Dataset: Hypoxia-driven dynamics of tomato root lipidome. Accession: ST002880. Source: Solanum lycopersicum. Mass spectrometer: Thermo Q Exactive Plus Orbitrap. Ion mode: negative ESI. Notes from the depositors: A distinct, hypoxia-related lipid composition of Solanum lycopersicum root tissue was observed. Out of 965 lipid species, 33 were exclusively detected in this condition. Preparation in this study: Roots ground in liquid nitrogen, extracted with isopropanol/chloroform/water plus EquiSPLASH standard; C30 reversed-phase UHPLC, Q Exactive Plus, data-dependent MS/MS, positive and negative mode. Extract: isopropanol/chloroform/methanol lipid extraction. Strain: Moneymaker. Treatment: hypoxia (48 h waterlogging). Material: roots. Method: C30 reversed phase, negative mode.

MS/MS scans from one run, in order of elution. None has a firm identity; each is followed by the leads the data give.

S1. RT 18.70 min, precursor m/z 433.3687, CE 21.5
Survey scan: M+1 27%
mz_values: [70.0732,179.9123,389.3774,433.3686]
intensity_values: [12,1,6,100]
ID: Ion formula probably C28H49O3-.

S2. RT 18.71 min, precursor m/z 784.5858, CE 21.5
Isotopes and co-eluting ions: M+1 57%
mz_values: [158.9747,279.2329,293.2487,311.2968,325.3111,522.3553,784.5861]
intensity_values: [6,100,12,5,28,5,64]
ann: [null,"C18H31O2-","C19H33O2-",null,"C21H41O2-","C26H53NO7P-","C44H83NO8P- (precursor)"]
ID: C44H83NO8P-; most likely C44H84NO8P as [M-H]-. No structure assigned. Class: Glycerophospholipids.

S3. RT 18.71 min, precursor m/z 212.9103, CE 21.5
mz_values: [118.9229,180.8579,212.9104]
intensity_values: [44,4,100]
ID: Likely inorganic or metal-containing ion.

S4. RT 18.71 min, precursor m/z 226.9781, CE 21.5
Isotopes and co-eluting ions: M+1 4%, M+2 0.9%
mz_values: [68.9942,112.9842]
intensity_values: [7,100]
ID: Likely inorganic or metal-containing ion. This scan alone may not settle the call.

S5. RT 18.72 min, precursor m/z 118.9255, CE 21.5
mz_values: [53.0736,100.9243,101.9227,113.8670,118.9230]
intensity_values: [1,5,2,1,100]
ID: Likely inorganic or metal-containing ion. The spectrum may be mixed.

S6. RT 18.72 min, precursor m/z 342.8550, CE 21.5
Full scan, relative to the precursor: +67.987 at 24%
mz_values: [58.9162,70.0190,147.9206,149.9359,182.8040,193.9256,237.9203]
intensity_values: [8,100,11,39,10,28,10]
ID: Likely inorganic or metal-containing ion. This scan alone may not settle the call.

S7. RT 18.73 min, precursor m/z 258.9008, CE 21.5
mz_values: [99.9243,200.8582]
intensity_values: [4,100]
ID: Likely inorganic or metal-containing ion. This scan alone may not settle the call.

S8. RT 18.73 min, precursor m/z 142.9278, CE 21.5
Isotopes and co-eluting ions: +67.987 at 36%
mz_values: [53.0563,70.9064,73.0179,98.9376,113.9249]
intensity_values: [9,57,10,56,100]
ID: Likely inorganic or metal-containing ion. This scan alone may not settle the call.

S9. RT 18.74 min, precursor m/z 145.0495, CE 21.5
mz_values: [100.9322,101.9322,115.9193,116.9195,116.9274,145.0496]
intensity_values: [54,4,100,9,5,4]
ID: Likely inorganic or metal-containing ion. The spectrum may be mixed.

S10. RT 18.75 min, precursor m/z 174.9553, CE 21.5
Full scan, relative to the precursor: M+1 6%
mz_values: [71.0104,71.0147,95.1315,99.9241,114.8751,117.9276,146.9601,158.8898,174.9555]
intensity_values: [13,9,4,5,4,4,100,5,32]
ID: Likely inorganic or metal-containing ion. This scan alone may not settle the call.

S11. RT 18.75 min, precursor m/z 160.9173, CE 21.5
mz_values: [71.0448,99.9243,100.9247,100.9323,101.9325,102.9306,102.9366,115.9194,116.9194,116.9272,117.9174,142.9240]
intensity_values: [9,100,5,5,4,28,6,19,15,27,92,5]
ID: Likely inorganic or metal-containing ion. The spectrum may be mixed.

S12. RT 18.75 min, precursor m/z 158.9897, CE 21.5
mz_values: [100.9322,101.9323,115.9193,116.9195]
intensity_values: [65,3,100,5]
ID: Likely inorganic or metal-containing ion. The spectrum may be mixed.

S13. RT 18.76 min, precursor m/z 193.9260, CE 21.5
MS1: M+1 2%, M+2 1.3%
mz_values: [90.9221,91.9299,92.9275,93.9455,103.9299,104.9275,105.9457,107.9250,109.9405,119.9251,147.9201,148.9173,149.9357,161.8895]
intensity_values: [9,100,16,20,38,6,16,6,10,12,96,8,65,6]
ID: Likely inorganic or metal-containing ion.

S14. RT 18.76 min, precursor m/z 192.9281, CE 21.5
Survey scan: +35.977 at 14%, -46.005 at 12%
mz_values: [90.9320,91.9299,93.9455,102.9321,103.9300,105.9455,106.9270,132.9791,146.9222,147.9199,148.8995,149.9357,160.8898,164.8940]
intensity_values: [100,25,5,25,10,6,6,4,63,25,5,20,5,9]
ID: Likely inorganic or metal-containing ion.

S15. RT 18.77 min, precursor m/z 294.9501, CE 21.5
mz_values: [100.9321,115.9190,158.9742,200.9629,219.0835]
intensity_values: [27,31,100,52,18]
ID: Likely inorganic or metal-containing ion.

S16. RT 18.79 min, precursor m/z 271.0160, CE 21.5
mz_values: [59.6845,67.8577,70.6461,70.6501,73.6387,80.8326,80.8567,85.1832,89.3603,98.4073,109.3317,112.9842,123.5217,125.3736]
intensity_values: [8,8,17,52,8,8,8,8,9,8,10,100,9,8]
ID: Likely inorganic or metal-containing ion. This scan alone may not settle the call.

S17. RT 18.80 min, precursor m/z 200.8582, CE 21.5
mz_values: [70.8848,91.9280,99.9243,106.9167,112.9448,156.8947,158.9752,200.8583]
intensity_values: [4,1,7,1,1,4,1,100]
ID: Likely inorganic or metal-containing ion.

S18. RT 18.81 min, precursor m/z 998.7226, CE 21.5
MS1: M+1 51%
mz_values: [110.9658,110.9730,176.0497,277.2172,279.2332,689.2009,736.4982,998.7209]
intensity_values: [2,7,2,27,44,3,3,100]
ann: [null,null,null,"C18H29O2-","C18H31O2-",null,null,"C59H101NO9P- (precursor)"]
ID: C59H101NO9P-; most likely C59H102NO9P as [M-H]-. No structure assigned. Class: Glycerophospholipids.
Ranked candidates for C59H102NO9P [M-H]-: 30% CCC=CCC=CCC=CCCCCCCCC(=O)OC(COC(=O)CCCCCCCC=CCC=CCCCCC)COP(=O)(O)OCCNC(=O)CCCCCCCC=CCC=CCCCCC | 70% something else

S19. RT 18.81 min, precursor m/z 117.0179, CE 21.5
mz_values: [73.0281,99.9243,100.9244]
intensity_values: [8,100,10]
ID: Likely inorganic or metal-containing ion. This scan alone may not settle the call. The spectrum may be mixed.

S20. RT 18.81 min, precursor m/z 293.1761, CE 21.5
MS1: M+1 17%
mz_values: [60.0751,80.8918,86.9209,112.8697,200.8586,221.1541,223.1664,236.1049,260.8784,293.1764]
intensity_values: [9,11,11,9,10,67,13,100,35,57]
ann: [null,null,null,null,null,"C14H21O2-",null,"C13H16O4-•",null,"C17H25O4- (precursor)"]
ID: The ion is C17H25O4-. This scan alone may not settle the call.

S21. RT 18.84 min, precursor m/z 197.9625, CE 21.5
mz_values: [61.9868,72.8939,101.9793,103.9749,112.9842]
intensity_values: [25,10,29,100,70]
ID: Likely inorganic or metal-containing ion.

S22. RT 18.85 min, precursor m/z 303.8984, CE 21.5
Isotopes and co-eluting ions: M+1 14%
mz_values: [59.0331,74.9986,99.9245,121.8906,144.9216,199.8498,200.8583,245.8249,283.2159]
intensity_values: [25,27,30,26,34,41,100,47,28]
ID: Likely inorganic or metal-containing ion.

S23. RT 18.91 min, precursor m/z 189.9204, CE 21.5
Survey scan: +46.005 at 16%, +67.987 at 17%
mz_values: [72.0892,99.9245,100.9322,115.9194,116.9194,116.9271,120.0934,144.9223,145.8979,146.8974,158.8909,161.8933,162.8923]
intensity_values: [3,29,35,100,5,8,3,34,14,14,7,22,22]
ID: Likely inorganic or metal-containing ion.

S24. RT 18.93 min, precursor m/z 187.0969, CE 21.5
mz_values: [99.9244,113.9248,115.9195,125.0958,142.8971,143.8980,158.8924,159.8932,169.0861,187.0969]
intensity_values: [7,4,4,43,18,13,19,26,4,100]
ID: Likely inorganic or metal-containing ion. This scan alone may not settle the call.

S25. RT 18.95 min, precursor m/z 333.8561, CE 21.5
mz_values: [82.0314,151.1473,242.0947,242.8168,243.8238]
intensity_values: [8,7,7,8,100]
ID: Likely inorganic or metal-containing ion.

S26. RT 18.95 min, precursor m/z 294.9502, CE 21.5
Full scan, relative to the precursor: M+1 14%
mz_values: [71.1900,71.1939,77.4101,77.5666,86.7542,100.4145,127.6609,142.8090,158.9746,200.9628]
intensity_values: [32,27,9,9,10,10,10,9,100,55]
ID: Likely inorganic or metal-containing ion. This scan alone may not settle the call.

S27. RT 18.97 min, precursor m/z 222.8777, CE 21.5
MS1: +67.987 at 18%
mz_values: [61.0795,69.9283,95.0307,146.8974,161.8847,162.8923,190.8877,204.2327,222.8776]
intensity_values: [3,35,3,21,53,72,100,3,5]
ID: Likely inorganic or metal-containing ion.

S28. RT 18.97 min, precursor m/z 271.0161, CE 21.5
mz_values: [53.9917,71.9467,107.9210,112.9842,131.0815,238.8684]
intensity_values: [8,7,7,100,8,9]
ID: Likely inorganic or metal-containing ion.

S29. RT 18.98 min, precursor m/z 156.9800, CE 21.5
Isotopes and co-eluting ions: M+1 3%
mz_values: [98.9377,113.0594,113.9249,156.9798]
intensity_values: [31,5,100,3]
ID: Likely inorganic or metal-containing ion.
